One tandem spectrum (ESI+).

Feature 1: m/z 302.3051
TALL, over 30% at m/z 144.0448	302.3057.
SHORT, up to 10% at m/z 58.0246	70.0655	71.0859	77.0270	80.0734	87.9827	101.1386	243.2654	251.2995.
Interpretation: Ion formula probably C18H40NO2+. Eluted at 6.1 min.

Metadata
Organism: Staphylococcus aureus
Acquired on: Q Exactive
Preparation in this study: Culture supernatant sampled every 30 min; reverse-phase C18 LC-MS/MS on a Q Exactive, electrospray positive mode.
Study design: Exometabolomics of Staphylococcus aureus USA300 grown in two media, RPMI with 10% LB and cation-adjusted Mueller-Hinton broth.
Material: culture supernatant
Time: 190 min
Strain: USA300
Method: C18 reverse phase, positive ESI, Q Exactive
Medium: RPMI + 10% LB
Data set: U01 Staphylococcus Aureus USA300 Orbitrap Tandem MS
Tags: RPMI, CA-MHB, Exometabolomics
MassIVE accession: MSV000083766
